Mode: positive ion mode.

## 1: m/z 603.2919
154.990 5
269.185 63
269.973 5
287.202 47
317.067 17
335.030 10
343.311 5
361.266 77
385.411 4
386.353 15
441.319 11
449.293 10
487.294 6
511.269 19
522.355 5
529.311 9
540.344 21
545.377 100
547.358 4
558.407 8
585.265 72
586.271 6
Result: Tentative composition C29H48O11P+. This scan alone may not settle the call. Observed at 3.1 min.

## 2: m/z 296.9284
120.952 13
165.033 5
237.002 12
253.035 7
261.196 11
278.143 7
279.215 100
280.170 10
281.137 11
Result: Reads as inorganic or metal-containing ion. This scan alone may not settle the call. Observed at 3.5 min.

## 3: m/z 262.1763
104.992 8
116.071 35 C5H10NO2+
130.086 8 C6H12NO2+
187.144 2 C9H19N2O2+
198.124 18 C9H16N3O2+
214.049 1
230.150 31 C10H20N3O3+
238.878 3
245.149 5 C11H21N2O4+
262.177 100 precursor
Result: Ion C11H24N3O4+, likely [M+H]+ of C11H23N3O4; structure open. Observed at 3.4 min.
Structure candidates for C11H23N3O4 [M+H]+, most likely first: COC(=O)NCCCCNCCCNC(=O)OC (in silico) 0.22; something else 0.78

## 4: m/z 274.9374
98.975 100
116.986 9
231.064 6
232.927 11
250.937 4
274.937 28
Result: Reads as inorganic or metal-containing ion. Observed at 3.6 min.

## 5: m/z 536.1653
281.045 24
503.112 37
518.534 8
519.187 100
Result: Reads as siloxane background ion. This scan alone may not settle the call. Observed at 3.4 min.

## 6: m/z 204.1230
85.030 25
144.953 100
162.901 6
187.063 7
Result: Tentative composition C9H18NO4+. Much of the strong signal is not assigned to this ion. Observed at 3.4 min.

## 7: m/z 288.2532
88.119 12
106.064 100 C7H8N+
227.168 24
270.220 11
Result: Tentative composition C16H34NO3+. This scan alone may not settle the call. Observed at 3.2 min.

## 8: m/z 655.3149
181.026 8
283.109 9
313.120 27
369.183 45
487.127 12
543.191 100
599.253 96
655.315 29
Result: Tentative formulas, best first: C40H44N2NaO5+, score 0.20. Losses from the precursor: C4H8 to 599.253. Observed at 3.1 min.

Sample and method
Species: Mus musculus
Mass spectrometer: LTQ Orbitrap Velos
Material: lung
Time: 1 days
Method: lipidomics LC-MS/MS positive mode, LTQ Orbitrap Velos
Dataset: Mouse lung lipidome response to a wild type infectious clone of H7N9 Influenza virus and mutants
